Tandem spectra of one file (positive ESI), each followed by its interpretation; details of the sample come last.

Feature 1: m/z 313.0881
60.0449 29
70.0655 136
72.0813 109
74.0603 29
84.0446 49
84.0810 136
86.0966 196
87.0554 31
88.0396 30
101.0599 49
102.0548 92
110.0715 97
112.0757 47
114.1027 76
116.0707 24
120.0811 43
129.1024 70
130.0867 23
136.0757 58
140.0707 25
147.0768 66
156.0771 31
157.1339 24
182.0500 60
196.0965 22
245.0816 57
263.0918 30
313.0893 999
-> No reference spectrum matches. No formula scored well. Fragments with one fitting formula: 102.0548 C4H8NO2+, 88.0396 C3H6NO2+, 87.0554 C3H7N2O+, 86.0966 C5H12N+, 84.0810 C5H10N+, 84.0446 C4H6NO+, 74.0603 C3H8NO+, 72.0813 C4H10N+, 70.0655 C4H8N+, 60.0449 C2H6NO+. Eluted at 0.6 min.

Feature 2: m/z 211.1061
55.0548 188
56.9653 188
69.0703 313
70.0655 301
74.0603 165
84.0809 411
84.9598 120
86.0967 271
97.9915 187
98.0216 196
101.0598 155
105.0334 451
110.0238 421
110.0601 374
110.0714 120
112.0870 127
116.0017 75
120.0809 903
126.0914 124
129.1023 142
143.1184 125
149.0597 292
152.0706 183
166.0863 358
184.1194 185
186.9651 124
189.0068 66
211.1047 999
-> Best ion formula, uncertain: C8H16N2NaO3+. Eluted at 0.6 min.
Assigned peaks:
  211.1047 C8H16N2NaO3+ (precursor)
  152.0706 C8H10NO2+ loss of H6NNaO
  143.1184 C7H15N2O+ loss of CHNaO2
  129.1023 C6H13N2O+ loss of C2H3NaO2
  126.0914 C7H12NO+ loss of CH4NNaO2
  120.0809 C8H10N+ loss of H6NNaO3
  110.0601 C6H8NO+ loss of C2H8NNaO2
  110.0238 C5H4NO2+ loss of C3H12NNaO
  105.0334 C7H5O+ loss of CH11N2NaO2
  101.0598 C5H9O2+ loss of C3H7N2NaO
  98.0216 C2H5NNaO2+ loss of C6H11NO
  86.0967 C5H12N+ loss of C3H4NNaO3
  84.0809 C5H10N+ loss of C3H6NNaO3
  74.0603 C3H8NO+ loss of C5H8NNaO2
  70.0655 C4H8N+ loss of C4H8NNaO3
  69.0703 C5H9+ loss of C3H7N2NaO3
  55.0548 C4H7+ loss of C4H9N2NaO3

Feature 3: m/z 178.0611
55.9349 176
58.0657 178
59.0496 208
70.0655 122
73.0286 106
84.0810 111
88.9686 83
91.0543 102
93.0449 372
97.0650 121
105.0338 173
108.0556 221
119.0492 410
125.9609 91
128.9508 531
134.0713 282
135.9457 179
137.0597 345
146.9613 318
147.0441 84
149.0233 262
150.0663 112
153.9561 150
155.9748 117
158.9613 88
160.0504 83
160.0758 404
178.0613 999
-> C8H8N3O2+; most likely C8H7N3O2 as [M+H]+. No structure assigned. Eluted at 0.6 min.

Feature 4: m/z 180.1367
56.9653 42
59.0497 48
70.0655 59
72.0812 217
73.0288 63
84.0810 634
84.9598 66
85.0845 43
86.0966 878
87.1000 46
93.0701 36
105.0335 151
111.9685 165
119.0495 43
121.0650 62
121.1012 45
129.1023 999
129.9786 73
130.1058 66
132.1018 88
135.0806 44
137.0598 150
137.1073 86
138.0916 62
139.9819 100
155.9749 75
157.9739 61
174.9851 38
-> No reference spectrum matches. No formula scored well. Fragments with one fitting formula: 137.1073 C8H13N2+, 86.0966 C5H12N+, 84.0810 C5H10N+, 72.0812 C4H10N+, 70.0655 C4H8N+. Eluted at 0.7 min.

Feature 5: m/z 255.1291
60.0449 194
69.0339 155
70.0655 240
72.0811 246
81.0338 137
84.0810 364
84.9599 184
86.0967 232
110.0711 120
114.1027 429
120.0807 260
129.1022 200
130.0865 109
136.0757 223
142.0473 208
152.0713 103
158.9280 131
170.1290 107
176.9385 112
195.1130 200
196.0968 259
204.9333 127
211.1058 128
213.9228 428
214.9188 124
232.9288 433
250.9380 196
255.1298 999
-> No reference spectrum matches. No formula scored well. Fragments with one fitting formula: 120.0807 C8H10N+, 110.0711 C5H8N3+, 86.0967 C5H12N+, 84.0810 C5H10N+, 72.0811 C4H10N+, 70.0655 C4H8N+, 60.0449 C2H6NO+. Eluted at 0.7 min.

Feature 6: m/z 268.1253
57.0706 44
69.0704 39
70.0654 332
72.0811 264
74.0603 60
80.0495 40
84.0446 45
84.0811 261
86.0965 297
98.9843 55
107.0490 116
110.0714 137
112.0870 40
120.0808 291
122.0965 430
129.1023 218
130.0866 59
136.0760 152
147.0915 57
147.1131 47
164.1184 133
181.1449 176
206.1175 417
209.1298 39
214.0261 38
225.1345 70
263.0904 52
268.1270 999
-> Best ion formula, uncertain: C10H19N3NaO4+. This ion alone may not settle the call. Eluted at 0.7 min.
Assigned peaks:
  268.1270 C10H19N3NaO4+ (precursor)
  164.1184 C9H14N3+ loss of CH5NaO4
  147.1131 C6H15N2O2+ loss of C4H4NNaO2
  147.0915 C9H11N2+ loss of CH8NNaO4
  136.0760 C8H10NO+ loss of C2H9N2NaO3
  130.0866 C6H12NO2+ loss of C4H7N2NaO2
  129.1023 C6H13N2O+ loss of C4H6NNaO3
  122.0965 C8H12N+ loss of C2H7N2NaO4
  120.0808 C8H10N+ loss of C2H9N2NaO4
  112.0870 C5H10N3+ loss of C5H9NaO4
  110.0714 C5H8N3+ loss of C5H11NaO4
  107.0490 C7H7O+ loss of C3H12N3NaO3
  86.0965 C5H12N+ loss of C5H7N2NaO4
  84.0811 C5H10N+ loss of C5H9N2NaO4
  84.0446 C4H6NO+ loss of C6H13N2NaO3
  80.0495 C5H6N+ loss of C5H13N2NaO4
  74.0603 C3H8NO+ loss of C7H11N2NaO3
  72.0811 C4H10N+ loss of C6H9N2NaO4
  70.0654 C4H8N+ loss of C6H11N2NaO4
  69.0704 C5H9+ loss of C5H10N3NaO4
  57.0706 C4H9+

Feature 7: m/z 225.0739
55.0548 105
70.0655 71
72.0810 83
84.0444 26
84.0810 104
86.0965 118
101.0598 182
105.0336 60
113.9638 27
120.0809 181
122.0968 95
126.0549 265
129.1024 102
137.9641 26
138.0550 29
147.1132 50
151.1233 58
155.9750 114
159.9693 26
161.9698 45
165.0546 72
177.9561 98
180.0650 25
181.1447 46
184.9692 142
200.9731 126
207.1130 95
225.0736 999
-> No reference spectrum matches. No formula scored well. Fragments with one fitting formula: 120.0809 C8H10N+, 84.0444 C4H6NO+, 72.0810 C4H10N+, 70.0655 C4H8N+, 55.0548 C4H7+. Eluted at 0.7 min.

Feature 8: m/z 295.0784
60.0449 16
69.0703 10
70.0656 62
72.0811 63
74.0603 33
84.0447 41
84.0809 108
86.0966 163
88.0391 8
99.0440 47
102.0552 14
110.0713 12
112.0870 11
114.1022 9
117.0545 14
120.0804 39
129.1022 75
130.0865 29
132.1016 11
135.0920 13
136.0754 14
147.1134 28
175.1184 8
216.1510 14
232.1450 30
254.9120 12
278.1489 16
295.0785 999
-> Best ion formula, uncertain: C10H19N2O4S2+. The call may need more than this one scan. Eluted at 0.7 min.
Structure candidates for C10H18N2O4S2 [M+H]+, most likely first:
  CCC(C)C1=NC(C(=O)NCCS(=O)(=O)O)CS1: 26%
  something else: 74%
Assigned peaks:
  295.0785 C10H19N2O4S2+ (precursor)
  147.1134 C6H15N2O2+ loss of C4H4O2S2
  136.0754 C8H10NO+ loss of C2H9NO3S2
  135.0920 C8H11N2+ loss of C2H8O4S2
  132.1016 C6H14NO2+ loss of C4H5NO2S2
  130.0865 C6H12NO2+ loss of C4H7NO2S2
  129.1022 C6H13N2O+ loss of C4H6O3S2
  120.0804 C8H10N+ loss of C2H9NO4S2
  117.0545 C5H9O3+ loss of C5H10N2OS2
  102.0552 C4H8NO2+ loss of C6H11NO2S2
  99.0440 C5H7O2+ loss of C5H12N2O2S2
  88.0391 C3H6NO2+
  86.0966 C5H12N+
  84.0809 C5H10N+
  84.0447 C4H6NO+
  74.0603 C3H8NO+
  72.0811 C4H10N+
  70.0656 C4H8N+
  69.0703 C5H9+
  60.0449 C2H6NO+

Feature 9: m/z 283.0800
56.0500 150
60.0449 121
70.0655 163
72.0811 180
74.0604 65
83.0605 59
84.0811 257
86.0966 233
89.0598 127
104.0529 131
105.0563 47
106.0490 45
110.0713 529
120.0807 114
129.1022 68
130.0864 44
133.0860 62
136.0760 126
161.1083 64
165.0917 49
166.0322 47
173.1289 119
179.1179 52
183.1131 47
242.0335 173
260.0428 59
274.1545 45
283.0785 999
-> Best ion formula, uncertain: C16H12NO4+. What was isolated is the M+1 isotope of that ion. Eluted at 0.7 min.

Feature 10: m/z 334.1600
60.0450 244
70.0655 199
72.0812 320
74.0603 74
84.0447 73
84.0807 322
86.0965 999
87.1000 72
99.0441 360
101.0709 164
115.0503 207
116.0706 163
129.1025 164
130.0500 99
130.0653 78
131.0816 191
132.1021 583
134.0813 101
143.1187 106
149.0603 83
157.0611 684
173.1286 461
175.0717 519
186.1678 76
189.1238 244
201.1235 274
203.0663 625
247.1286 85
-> C13H24N3O7+; most likely C13H23N3O7 as [M+H]+. No structure assigned. Eluted at 0.7 min.
Structure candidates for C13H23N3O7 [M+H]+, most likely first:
  Ser-Asp-Leu, CC(C)CC(NC(=O)C(CC(=O)O)NC(=O)C(N)CO)C(=O)O: 6%
  Ser-Asp-Ile, CCC(C)C(NC(=O)C(CC(=O)O)NC(=O)C(N)CO)C(=O)O: 5%
  something else: 89%
Assigned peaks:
  247.1286 C10H19N2O5+ loss of C3H5NO2
  203.0663 C7H11N2O5+ loss of C6H13NO2
  201.1235 C9H17N2O3+ loss of C4H7NO4
  189.1238 C8H17N2O3+ loss of C5H7NO4
  175.0717 C6H11N2O4+ loss of C7H13NO3
  173.1286 C8H17N2O2+ loss of C5H7NO5
  157.0611 C6H9N2O3+ loss of C7H15NO4
  149.0603 C9H9O2+ loss of C4H15N3O5
  143.1187 C7H15N2O+ loss of C6H9NO6
  134.0813 C5H12NO3+
  132.1021 C6H14NO2+
  131.0816 C5H11N2O2+
  130.0653 C9H8N+
  130.0500 C5H8NO3+
  129.1025 C6H13N2O+
  116.0706 C5H10NO2+
  115.0503 C4H7N2O2+
  101.0709 C4H9N2O+
  99.0441 C5H7O2+
  86.0965 C5H12N+
  84.0807 C5H10N+
  84.0447 C4H6NO+
  74.0603 C3H8NO+
  72.0812 C4H10N+
  70.0655 C4H8N+
  60.0450 C2H6NO+

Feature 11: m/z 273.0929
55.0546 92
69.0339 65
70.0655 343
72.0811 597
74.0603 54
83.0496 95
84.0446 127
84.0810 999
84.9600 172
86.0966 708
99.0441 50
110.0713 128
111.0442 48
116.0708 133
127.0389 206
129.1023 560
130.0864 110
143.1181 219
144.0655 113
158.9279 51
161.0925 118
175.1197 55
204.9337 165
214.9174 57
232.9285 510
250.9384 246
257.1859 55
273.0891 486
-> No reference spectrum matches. No formula scored well. Fragments with one fitting formula: 83.0496 C5H7O+, 72.0811 C4H10N+, 70.0655 C4H8N+, 69.0339 C4H5O+, 55.0546 C4H7+. Eluted at 0.7 min.

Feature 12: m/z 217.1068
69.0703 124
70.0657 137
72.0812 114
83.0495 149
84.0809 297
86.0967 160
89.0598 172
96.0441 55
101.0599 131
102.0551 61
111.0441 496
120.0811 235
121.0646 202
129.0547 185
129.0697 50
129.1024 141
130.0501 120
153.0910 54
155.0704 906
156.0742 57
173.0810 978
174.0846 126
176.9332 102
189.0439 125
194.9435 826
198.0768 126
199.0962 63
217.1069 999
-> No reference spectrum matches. No formula scored well. Fragments with one fitting formula: 120.0811 C8H10N+, 89.0598 C4H9O2+, 86.0967 C5H12N+, 84.0809 C5H10N+, 72.0812 C4H10N+, 70.0657 C4H8N+, 69.0703 C5H9+. Eluted at 0.8 min.

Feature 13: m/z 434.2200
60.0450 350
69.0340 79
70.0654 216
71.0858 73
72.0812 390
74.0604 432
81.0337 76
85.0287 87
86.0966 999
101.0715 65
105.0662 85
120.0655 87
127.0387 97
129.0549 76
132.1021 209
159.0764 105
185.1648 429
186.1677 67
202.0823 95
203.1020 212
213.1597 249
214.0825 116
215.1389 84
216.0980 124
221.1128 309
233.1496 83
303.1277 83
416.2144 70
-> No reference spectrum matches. No formula scored well. Fragments with one fitting formula: 159.0764 C6H11N2O3+, 120.0655 C4H10NO3+, 101.0715 C4H9N2O+, 86.0966 C5H12N+, 85.0287 C4H5O2+, 74.0604 C3H8NO+, 72.0812 C4H10N+, 71.0858 C5H11+, 70.0654 C4H8N+, 69.0340 C4H5O+, 60.0450 C2H6NO+. Eluted at 0.8 min.

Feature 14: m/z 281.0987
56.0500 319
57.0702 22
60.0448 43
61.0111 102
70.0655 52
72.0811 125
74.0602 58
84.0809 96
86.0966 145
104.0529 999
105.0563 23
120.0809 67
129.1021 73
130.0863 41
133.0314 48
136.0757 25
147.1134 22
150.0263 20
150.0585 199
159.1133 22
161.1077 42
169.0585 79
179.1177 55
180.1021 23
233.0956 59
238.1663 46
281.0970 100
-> [M+H]+ of C10H20N2O3S2; probably H-met-met-oh, CSCCC(N)C(=O)NC(CCSC)C(=O)O or a near isomer. Likely class: Carboxylic acids and derivatives. Eluted at 0.8 min.
Structure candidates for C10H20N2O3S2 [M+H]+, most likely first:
  H-met-met-oh, CSCCC(N)C(=O)NC(CCSC)C(=O)O: 75%
  something else: 25%
Assigned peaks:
  281.0970 C10H21N2O3S2+ (precursor)
  233.0956 C9H17N2O3S+ loss of CH4S
  179.1177 C10H15N2O+ loss of H6O2S2
  161.1077 C10H13N2+ loss of H8O3S2
  150.0585 C5H12NO2S+ loss of C5H9NOS
  133.0314 C5H9O2S+ loss of C5H12N2OS
  130.0863 C6H12NO2+ loss of C4H9NOS2
  129.1021 C6H13N2O+ loss of C4H8O2S2
  120.0809 C8H10N+ loss of C2H11NO3S2
  104.0529 C4H10NS+ loss of C6H11NO3S
  86.0966 C5H12N+ loss of C5H9NO3S2
  84.0809 C5H10N+ loss of C5H11NO3S2
  74.0602 C3H8NO+
  72.0811 C4H10N+
  70.0655 C4H8N+
  61.0111 C2H5S+
  60.0448 C2H6NO+
  56.0500 C3H6N+

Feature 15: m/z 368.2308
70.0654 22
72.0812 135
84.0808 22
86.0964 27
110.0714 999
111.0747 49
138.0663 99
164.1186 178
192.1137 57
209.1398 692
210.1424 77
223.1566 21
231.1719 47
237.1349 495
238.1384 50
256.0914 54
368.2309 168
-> C17H30N5O4+; most likely C17H29N5O4 as [M+H]+. No structure assigned. Eluted at 0.8 min.
Structure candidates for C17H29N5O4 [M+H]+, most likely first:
  CCC(C)C(NC(=O)C(NC(=O)C(N)Cc1cnc[nH]1)C(C)C)C(=O)O: 17%
  CC(C)CC(NC(=O)C(NC(=O)C(N)Cc1cnc[nH]1)C(C)C)C(=O)O: 6%
  something else: 77%
Assigned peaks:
  368.2309 C17H30N5O4+ (precursor)
  237.1349 C11H17N4O2+ loss of C6H13NO2
  231.1719 C11H23N2O3+ loss of C6H7N3O
  209.1398 C10H17N4O+ loss of C7H13NO3
  192.1137 C10H14N3O+ loss of C7H16N2O3
  164.1186 C9H14N3+
  138.0663 C6H8N3O+
  110.0714 C5H8N3+
  72.0812 C4H10N+

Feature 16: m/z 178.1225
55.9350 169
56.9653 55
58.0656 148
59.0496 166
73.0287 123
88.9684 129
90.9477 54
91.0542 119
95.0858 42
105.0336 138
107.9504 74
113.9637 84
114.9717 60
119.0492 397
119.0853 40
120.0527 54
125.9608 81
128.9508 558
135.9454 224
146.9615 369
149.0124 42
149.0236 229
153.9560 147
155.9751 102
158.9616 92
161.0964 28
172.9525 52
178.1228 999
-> Composition C11H16NO+; not identified further. Some main peaks are unassigned, so the spectrum may be mixed. Eluted at 0.8 min.

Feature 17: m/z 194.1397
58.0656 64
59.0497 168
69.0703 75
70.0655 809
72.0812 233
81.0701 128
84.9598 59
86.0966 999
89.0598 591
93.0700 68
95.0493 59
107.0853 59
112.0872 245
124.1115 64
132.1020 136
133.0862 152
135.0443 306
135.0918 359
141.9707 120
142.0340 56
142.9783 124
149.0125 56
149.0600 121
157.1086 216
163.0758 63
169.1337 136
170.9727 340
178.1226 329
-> Composition C9H16N5+; not identified further. A better scan would help confirm this. Eluted at 0.8 min.
Assigned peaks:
  178.1226 C9H14N4+•
  135.0918 C8H11N2+ loss of CH5N3
  112.0872 C5H10N3+ loss of C4H6N2
  86.0966 C5H12N+ loss of C4H4N4
  81.0701 C6H9+ loss of C3H7N5
  72.0812 C4H10N+ loss of C5H6N4
  70.0655 C4H8N+ loss of C5H8N4
  69.0703 C5H9+ loss of C4H7N5
  58.0656 C3H8N+ loss of C6H8N4

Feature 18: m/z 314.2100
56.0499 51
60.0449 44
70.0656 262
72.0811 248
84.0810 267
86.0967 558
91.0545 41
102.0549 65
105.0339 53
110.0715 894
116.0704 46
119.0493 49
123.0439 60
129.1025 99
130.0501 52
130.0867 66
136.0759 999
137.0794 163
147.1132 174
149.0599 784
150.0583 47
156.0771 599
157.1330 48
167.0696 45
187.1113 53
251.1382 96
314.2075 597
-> Best ion formula, uncertain: C15H28N3O4+. Eluted at 0.8 min.
Assigned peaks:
  314.2075 C15H28N3O4+ (precursor)
  251.1382 C13H19N2O3+ loss of C2H9NO
  187.1113 C13H15O+ loss of C2H13N3O3
  167.0696 C9H11O3+ loss of C6H17N3O
  157.1330 C8H17N2O+ loss of C7H11NO3
  156.0771 C6H10N3O2+ loss of C9H18O2
  149.0599 C9H9O2+ loss of C6H19N3O2
  147.1132 C6H15N2O2+ loss of C9H13NO2
  136.0759 C8H10NO+ loss of C7H18N2O3
  130.0867 C6H12NO2+ loss of C9H16N2O2
  130.0501 C5H8NO3+ loss of C10H20N2O
  129.1025 C6H13N2O+ loss of C9H15NO3
  123.0439 C7H7O2+ loss of C8H21N3O2
  119.0493 C8H7O+ loss of C7H21N3O3
  116.0704 C5H10NO2+ loss of C10H18N2O2
  110.0715 C5H8N3+
  105.0339 C7H5O+
  102.0549 C4H8NO2+
  91.0545 C7H7+
  86.0967 C5H12N+
  84.0810 C5H10N+
  72.0811 C4H10N+
  70.0656 C4H8N+
  60.0449 C2H6NO+
  56.0499 C3H6N+

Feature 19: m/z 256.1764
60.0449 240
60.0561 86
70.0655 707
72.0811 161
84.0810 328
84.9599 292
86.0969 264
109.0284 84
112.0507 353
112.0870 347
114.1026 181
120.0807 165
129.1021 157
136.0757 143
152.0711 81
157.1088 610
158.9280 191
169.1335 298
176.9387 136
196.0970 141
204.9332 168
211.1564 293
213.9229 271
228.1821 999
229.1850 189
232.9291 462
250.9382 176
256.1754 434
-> Best ion formula, uncertain: C10H26NO6+. The call may need more than this one scan. Eluted at 0.8 min.

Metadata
Sample origin: Rattus norvegicus
Acquired on: Q Exactive
Study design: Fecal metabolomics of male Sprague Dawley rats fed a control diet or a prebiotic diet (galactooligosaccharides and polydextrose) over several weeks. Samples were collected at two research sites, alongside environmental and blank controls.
Material: feces
Project: ONR RatStudy
Keywords: Sleep Deprivation
